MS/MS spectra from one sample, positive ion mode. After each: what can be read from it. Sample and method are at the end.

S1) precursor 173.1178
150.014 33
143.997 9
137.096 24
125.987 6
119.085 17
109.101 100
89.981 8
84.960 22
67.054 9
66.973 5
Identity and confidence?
Mass differences fit 2 H2O to 137.096, 3 H2O to 119.085, CH2O2 + H2O to 109.101. Fragments: 137.096 C9H13O+, 119.085 C9H11+, 109.101 C8H13+, 67.054 C5H7+. Ion C9H17O3+, likely [M+H]+ of C9H16O3; structure open. Estimated probability 0.89. Retention time: 15.4 min.

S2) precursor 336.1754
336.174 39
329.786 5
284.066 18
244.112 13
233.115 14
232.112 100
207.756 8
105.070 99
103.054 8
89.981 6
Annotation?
Low-mass fragments fit 105.070 C8H9+, 103.054 C8H7+. Tentative formulas, best first: C25H22N+, score 0.45; C17H26N3O2S+, score 0.22. Retention time: 15.8 min.

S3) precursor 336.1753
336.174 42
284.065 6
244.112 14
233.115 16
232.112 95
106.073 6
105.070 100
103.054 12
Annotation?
Assigned ions: 244.112 C18H14N+, 232.112 C17H14N+, 105.070 C8H9+, 103.054 C8H7+. Best ion formula, uncertain: C25H22N+. Estimated probability 0.90. Retention time: 15.9 min.
Ranked candidates for C25H22N [M]+: 2,4-diphenyl-1-(2-phenylethyl)pyridin-1-ium, c1ccc(CC[n+]2ccc(-c3ccccc3)cc2-c2ccccc2)cc1 (0.08); 3,5-diphenyl-1-(2-phenylethyl)pyridin-1-ium, c1ccc(CC[n+]2cc(-c3ccccc3)cc(-c3ccccc3)c2)cc1 (0.06); not listed (0.86)

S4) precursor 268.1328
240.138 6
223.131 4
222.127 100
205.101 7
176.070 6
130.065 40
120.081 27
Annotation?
Mass differences fit CH2O2 to 222.127. Fragments: 222.127 C16H16N+, 130.065 C9H8N+. Ion C17H18NO2+, likely [M+H]+ of C17H17NO2; structure open. Estimated probability 0.76. Retention time: 16.1 min.
Ranked candidates for C17H17NO2 [M+H]+: 2-(1,3-dihydroisoindol-2-yl)-3-phenylpropanoic acid, O=C(O)C(Cc1ccccc1)N1Cc2ccccc2C1 (0.17); 1-benzyl-1,2,3,4-tetrahydroisoquinoline-3-carboxylic acid, O=C(O)C1Cc2ccccc2C(Cc2ccccc2)N1 (0.06); O=C(O)C(Cc1ccccc1)NC=Cc1ccccc1 (in silico) (0.03); not listed (0.74)

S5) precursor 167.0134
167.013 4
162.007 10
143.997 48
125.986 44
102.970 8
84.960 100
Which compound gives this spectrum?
Likely inorganic or metal-containing ion. Estimated probability 0.80. Retention time: 16.1 min.

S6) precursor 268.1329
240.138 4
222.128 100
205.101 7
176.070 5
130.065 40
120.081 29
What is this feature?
Mass differences fit CH2O2 to 222.128. Fragments: 222.128 C16H16N+, 130.065 C9H8N+, 120.081 C8H10N+. Ion C17H18NO2+, likely [M+H]+ of C17H17NO2; structure open. Estimated probability 0.75. Retention time: 16.1 min.
Ranked candidates for C17H17NO2 [M+H]+: 2-(1,3-dihydroisoindol-2-yl)-3-phenylpropanoic acid, O=C(O)C(Cc1ccccc1)N1Cc2ccccc2C1 (0.17); 1-benzyl-1,2,3,4-tetrahydroisoquinoline-3-carboxylic acid, O=C(O)C1Cc2ccccc2C(Cc2ccccc2)N1 (0.06); O=C(O)C(Cc1ccccc1)NC=Cc1ccccc1 (in silico) (0.03); not listed (0.74)

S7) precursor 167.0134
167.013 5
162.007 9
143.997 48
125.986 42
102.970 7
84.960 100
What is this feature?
Likely inorganic or metal-containing ion. Estimated probability 0.80. Retention time: 16.1 min.

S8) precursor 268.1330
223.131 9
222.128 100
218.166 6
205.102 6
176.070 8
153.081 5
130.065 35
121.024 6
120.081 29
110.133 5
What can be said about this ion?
Mass differences fit CH2O2 to 222.128. Best ion formula, uncertain: C17H18NO2+. A better scan would help confirm this. Estimated probability 0.64. Retention time: 16.7 min.

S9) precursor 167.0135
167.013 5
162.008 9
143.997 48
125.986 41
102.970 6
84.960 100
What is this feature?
Likely inorganic or metal-containing ion. Estimated probability 0.80. Retention time: 16.8 min.

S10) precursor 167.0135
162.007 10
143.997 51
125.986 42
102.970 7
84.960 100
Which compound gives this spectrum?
Likely inorganic or metal-containing ion. Estimated probability 0.80. Retention time: 16.9 min.

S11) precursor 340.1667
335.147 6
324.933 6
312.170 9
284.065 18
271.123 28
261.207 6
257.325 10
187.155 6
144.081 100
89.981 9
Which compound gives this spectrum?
Peaks explained: 312.170 C18H22N3O2+, 144.081 C10H10N+. Best ion formula, uncertain: C19H22N3O3+. Estimated probability 0.81. Retention time: 16.9 min.

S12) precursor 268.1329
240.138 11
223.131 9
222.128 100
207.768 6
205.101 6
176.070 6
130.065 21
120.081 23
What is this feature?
Mass differences fit CO to 240.138, CH2O2 to 222.128. Fragments: 240.138 C16H18NO+, 222.128 C16H16N+, 130.065 C9H8N+, 120.081 C8H10N+. Best ion formula, uncertain: C17H18NO2+. Possibly formed in the source. Estimated probability 0.90. Retention time: 17.0 min.

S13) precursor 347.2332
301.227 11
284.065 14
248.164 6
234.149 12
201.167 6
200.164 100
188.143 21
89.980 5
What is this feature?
Mass differences fit CH2O2 to 301.227. Tentative formulas, best first: C20H31N2O3+, score 0.44. Retention time: 17.4 min.

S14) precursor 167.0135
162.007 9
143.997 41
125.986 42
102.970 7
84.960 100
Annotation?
Likely inorganic or metal-containing ion. Estimated probability 0.80. Retention time: 17.5 min.

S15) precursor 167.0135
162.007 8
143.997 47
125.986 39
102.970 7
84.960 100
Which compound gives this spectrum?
Likely inorganic or metal-containing ion. Estimated probability 0.80. Retention time: 17.6 min.

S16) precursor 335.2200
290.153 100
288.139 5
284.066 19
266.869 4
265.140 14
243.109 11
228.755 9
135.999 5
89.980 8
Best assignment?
Best ion formula, uncertain: C18H32NaO4+. Another ion of the same compound would help confirm this. Much of the strong signal is not assigned to this ion. Retention time: 17.8 min.

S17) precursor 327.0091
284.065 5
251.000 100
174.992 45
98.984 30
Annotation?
Ion C9H19Cl3O4P+, likely [M+H]+ of C9H18Cl3O4P; structure open. Likely class: Organic phosphoric acids and derivatives. Estimated probability 0.73. Retention time: 17.9 min.
Ranked candidates for C9H18Cl3O4P [M+H]+: Tris(1-chloro-2-propyl)phosphate, CC(CCl)OP(=O)(OC(C)CCl)OC(C)CCl (0.30); bis(1-chloropropan-2-yl) 2-chloropropyl phosphate, CC(Cl)COP(=O)(OC(C)CCl)OC(C)CCl (0.03); not listed (0.67)

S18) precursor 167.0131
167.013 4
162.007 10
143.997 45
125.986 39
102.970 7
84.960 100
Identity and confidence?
Likely inorganic or metal-containing ion. Estimated probability 0.80. Retention time: 18.1 min.

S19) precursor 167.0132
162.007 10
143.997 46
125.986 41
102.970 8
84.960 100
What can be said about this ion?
Likely inorganic or metal-containing ion. Estimated probability 0.80. Retention time: 18.1 min.

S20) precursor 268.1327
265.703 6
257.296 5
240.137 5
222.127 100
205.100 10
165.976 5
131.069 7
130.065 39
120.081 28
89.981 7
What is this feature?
Mass differences fit CH2O2 to 222.127. Peaks explained: 222.127 C16H16N+, 130.065 C9H8N+, 120.081 C8H10N+. Ion C17H18NO2+, likely [M+H]+ of C17H17NO2; structure open. Estimated probability 0.74. Retention time: 18.2 min.
Ranked candidates for C17H17NO2 [M+H]+: 2-(1,3-dihydroisoindol-2-yl)-3-phenylpropanoic acid, O=C(O)C(Cc1ccccc1)N1Cc2ccccc2C1 (0.17); 1-benzyl-1,2,3,4-tetrahydroisoquinoline-3-carboxylic acid, O=C(O)C1Cc2ccccc2C(Cc2ccccc2)N1 (0.06); O=C(O)C(Cc1ccccc1)NC=Cc1ccccc1 (in silico) (0.03); not listed (0.74)

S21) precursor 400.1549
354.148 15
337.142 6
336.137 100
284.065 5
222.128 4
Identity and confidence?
Mass differences fit CH2O2 to 354.148, CH2O2 + H2O to 336.137. Retention time: 18.6 min.

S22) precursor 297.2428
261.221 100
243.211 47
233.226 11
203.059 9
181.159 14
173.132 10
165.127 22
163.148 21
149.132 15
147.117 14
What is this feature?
Mass differences fit 2 H2O to 261.221, 3 H2O to 243.211, CH2O2 + H2O to 233.226. Peaks explained: 261.221 C18H29O+, 243.211 C18H27+, 165.127 C11H17O+. Ion C18H33O3+, likely [M+H]+ of C18H32O3; structure open. Estimated probability 0.74. Retention time: 19.0 min.

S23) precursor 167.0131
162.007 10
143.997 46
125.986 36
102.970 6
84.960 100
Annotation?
Likely inorganic or metal-containing ion. Estimated probability 0.80. Retention time: 19.1 min.

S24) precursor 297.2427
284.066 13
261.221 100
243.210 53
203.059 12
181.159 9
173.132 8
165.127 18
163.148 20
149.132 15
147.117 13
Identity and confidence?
Mass differences fit 2 H2O to 261.221, 3 H2O to 243.210. Peaks explained: 261.221 C18H29O+, 243.210 C18H27+, 165.127 C11H17O+, 163.148 C12H19+. Ion C18H33O3+, likely [M+H]+ of C18H32O3; structure open. Estimated probability 0.73. Retention time: 19.1 min.

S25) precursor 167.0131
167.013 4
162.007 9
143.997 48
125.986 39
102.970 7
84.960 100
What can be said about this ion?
Likely inorganic or metal-containing ion. Estimated probability 0.80. Retention time: 19.2 min.

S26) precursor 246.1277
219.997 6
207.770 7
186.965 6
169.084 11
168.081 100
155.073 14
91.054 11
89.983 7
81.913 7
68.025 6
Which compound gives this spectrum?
Mass differences fit C6H6 to 168.081. Tentative formulas, best first: C18H16N+, score 0.18. Retention time: 19.7 min.

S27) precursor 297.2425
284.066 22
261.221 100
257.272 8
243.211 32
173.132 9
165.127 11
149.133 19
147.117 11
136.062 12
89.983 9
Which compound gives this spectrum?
Mass differences fit 2 H2O to 261.221, 3 H2O to 243.211. Ion C18H33O3+, likely [M+H]+ of C18H32O3; structure open. A better scan would help confirm this. Estimated probability 0.73. Retention time: 19.7 min.

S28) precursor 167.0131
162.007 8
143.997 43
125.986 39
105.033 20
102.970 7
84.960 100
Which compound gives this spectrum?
Likely inorganic or metal-containing ion. Estimated probability 0.80. Retention time: 20.0 min.

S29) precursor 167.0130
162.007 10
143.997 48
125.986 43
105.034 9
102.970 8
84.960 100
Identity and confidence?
Likely inorganic or metal-containing ion. Estimated probability 0.80. Retention time: 20.0 min.

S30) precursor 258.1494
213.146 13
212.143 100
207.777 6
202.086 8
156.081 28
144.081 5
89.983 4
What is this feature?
Mass differences fit CH2O2 to 212.143. Ion C16H20NO2+, likely [M+H]+ of C16H19NO2; structure open. A better scan would help confirm this. Estimated probability 0.87. Retention time: 20.4 min.

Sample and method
Organism: Clavibacter michiganensis
Strain: KRD186
Data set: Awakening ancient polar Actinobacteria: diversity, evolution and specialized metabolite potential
